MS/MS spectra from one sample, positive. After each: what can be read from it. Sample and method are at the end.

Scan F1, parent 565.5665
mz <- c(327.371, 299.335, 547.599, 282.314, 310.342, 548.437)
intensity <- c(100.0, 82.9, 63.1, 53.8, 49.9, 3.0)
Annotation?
Composition C36H73N2O2+; not identified further. A better scan would help confirm this. Much of the strong signal is not assigned to this ion. It comes off at 22.8 min.

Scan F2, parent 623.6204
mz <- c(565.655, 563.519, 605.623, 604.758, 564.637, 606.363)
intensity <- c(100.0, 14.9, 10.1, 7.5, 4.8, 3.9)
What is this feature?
Reads as inorganic or metal-containing ion. A better scan would help confirm this. It comes off at 22.9 min.

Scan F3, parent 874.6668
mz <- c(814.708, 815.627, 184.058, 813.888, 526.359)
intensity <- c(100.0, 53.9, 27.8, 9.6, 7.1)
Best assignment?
Ion formula probably C52H93NO7P+. A better scan would help confirm this. It comes off at 22.9 min.

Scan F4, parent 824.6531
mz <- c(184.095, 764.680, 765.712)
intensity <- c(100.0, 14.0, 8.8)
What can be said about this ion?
Ion formula probably C48H91NO7P+. It comes off at 23.0 min.

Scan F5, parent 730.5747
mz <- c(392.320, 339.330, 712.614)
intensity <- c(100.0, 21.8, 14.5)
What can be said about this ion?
Composition C41H81NO7P+; not identified further. Class: Glycerophospholipids. A better scan would help confirm this. It comes off at 23.0 min.

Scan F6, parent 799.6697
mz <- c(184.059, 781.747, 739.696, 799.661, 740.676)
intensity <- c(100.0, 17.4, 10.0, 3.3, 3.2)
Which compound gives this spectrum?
Composition C46H92N2O6P+; not identified further. A better scan would help confirm this. It comes off at 23.0 min.

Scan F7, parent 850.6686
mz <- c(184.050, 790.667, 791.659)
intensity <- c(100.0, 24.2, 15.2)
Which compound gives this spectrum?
Likely formula C50H92NO7P ([M+H]+, ion C50H93NO7P+). A better scan would help confirm this. It comes off at 23.0 min.

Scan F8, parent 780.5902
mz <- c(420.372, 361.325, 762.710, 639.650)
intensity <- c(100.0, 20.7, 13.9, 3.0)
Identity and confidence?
Ion formula probably C45H83NO7P+. Class: Glycerophospholipids. A better scan would help confirm this. It comes off at 23.1 min.

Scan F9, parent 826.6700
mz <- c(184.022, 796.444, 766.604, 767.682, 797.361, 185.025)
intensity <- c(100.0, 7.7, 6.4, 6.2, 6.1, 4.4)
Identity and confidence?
Ion formula probably C48H93NO7P+. A better scan would help confirm this. Much of the strong signal is not assigned to this ion. It comes off at 23.1 min.

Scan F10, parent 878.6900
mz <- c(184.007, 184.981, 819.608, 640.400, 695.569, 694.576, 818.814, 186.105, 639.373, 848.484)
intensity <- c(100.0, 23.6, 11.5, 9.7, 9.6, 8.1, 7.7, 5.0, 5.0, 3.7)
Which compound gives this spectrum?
Ion formula probably C52H95NO7P+. What was isolated is the M+2 isotope of that ion. It comes off at 23.1 min.

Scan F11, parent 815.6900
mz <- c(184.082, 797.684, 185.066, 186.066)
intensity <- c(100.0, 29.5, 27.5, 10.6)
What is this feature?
Ion formula probably C47H94N2O6P+. What was isolated is the M+2 isotope of that ion. It comes off at 23.3 min.

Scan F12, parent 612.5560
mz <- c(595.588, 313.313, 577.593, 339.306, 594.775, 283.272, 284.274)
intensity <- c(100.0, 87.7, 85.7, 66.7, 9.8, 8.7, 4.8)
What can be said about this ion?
Composition C37H74NO5+; not identified further. A better scan would help confirm this. It comes off at 23.3 min.

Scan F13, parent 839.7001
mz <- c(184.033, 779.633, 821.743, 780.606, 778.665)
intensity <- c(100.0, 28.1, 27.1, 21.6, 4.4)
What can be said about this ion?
Ion formula probably C49H96N2O6P+. A better scan would help confirm this. It comes off at 23.3 min.

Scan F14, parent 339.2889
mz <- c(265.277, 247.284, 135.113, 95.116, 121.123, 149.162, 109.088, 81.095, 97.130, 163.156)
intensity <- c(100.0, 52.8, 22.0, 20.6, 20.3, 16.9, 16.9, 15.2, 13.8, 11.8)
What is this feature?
Composition C21H39O3+; not identified further. A better scan would help confirm this. It comes off at 23.4 min.

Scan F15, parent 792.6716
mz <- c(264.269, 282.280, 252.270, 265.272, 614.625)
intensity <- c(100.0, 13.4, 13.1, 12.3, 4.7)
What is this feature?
Likely the lipid HexCer 42:2;O2 (C48H91NO8, [M+H-H2O]+). It comes off at 23.5 min.

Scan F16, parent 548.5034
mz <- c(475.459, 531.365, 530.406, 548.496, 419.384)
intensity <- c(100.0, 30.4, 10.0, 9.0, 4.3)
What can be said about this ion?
Composition C35H66NO3+; not identified further. A better scan would help confirm this. Much of the strong signal is not assigned to this ion. It comes off at 23.5 min.

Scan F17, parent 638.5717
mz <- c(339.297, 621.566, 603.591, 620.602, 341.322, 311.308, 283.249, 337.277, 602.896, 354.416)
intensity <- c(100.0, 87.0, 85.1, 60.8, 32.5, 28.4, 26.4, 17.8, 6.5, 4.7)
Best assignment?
Ion formula probably C39H76NO5+. It comes off at 23.5 min.

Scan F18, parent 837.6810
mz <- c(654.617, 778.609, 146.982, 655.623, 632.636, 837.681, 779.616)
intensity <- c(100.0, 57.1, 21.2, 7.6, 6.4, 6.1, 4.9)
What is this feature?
Neutral losses: C3H9N to 778.609. Main product ions: 778.609 C44H86NNaO6P+, 632.636 C42H82NO2+, 146.982 C2H5NaO4P+. Likely the lipid SM 42:1;O2 (C47H95N2O6P, [M+Na]+). It comes off at 23.6 min.

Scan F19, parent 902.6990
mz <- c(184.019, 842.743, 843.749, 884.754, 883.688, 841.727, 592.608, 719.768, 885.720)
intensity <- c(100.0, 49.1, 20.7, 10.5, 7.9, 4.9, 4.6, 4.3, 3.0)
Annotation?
Ion formula probably C54H97NO7P+. A better scan would help confirm this. Much of the strong signal is not assigned to this ion. It comes off at 23.6 min.

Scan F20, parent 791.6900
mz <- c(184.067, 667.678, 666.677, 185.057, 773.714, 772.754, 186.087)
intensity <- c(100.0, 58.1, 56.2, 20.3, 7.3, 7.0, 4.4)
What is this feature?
Ion formula probably C45H94N2O6P+. What was isolated is the M+2 isotope of that ion. It comes off at 23.6 min.

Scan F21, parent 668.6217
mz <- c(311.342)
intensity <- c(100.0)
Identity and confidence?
Composition C41H82NO5+; not identified further. A better scan would help confirm this. Much of the strong signal is not assigned to this ion. It comes off at 23.7 min.

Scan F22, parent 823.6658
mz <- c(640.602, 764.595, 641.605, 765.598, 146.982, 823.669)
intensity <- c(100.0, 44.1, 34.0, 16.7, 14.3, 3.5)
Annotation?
Neutral losses: C3H9N to 764.595. Fragments: 764.595 C43H84NNaO6P+, 146.982 C2H5NaO4P+. Likely formula C46H93N2O6P ([M+Na]+, ion C46H93N2NaO6P+). Class: Sphingolipids. It comes off at 23.7 min.

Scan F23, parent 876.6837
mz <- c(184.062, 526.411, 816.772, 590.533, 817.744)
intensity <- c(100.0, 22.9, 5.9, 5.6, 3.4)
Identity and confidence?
Ion formula probably C52H95NO7P+. A better scan would help confirm this. It comes off at 23.7 min.

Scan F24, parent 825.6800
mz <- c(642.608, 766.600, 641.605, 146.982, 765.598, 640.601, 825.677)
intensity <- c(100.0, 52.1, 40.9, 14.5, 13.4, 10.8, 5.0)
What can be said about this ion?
Tentatively the lipid SM 41:0;O2 (C46H95N2O6P, [M+Na]+). It comes off at 23.8 min.

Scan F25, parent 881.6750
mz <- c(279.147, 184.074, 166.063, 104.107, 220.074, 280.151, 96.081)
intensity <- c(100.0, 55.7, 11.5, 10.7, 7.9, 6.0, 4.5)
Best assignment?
Likely formula C50H90NO8P ([M+NH4]+, ion C50H94N2O8P+). A better scan would help confirm this. It comes off at 23.8 min.

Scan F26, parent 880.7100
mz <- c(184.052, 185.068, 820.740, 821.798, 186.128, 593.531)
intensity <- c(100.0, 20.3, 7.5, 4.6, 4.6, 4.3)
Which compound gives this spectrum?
Likely the lipid PC O-44:4 (C52H98NO7P, [M+H]+). A better scan would help confirm this. It comes off at 23.9 min.

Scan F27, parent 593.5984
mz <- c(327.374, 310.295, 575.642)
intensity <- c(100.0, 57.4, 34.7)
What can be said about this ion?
Ion formula probably C38H77N2O2+. It comes off at 23.9 min.

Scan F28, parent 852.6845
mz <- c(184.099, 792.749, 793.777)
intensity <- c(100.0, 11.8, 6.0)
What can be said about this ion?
Ion formula probably C50H95NO7P+. A better scan would help confirm this. It comes off at 23.9 min.

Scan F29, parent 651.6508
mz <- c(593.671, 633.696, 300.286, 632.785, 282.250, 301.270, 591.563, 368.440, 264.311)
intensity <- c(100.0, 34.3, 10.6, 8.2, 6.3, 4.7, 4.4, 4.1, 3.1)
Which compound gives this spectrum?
Reads as inorganic or metal-containing ion. A better scan would help confirm this. It comes off at 24.0 min.

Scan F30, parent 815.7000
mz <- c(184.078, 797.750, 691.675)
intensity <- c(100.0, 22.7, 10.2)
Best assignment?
Composition C47H96N2O6P+; not identified further. Much of the strong signal is not assigned to this ion. It comes off at 24.0 min.

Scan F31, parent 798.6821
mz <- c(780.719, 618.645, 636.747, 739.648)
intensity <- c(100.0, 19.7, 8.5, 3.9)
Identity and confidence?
Composition C47H92NO8+; not identified further. A better scan would help confirm this. Much of the strong signal is not assigned to this ion. It comes off at 24.0 min.

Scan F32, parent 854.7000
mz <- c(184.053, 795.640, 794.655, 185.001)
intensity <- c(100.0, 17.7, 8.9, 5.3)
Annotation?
Likely the lipid PC O-42:3 (C50H96NO7P, [M+H]+). A better scan would help confirm this. It comes off at 24.0 min.

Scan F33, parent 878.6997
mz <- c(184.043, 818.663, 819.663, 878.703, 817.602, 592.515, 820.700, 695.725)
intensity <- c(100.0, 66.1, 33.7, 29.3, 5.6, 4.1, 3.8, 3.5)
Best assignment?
Ion formula probably C52H97NO7P+. A better scan would help confirm this. It comes off at 24.0 min.

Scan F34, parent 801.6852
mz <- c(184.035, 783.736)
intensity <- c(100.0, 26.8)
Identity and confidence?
Ion formula probably C46H94N2O6P+. A better scan would help confirm this. It comes off at 24.1 min.

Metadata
MS platform: LTQ Velos ETD
Run type: pooled QC
Method: LC-MS/MS lipidomics, positive mode
Dataset: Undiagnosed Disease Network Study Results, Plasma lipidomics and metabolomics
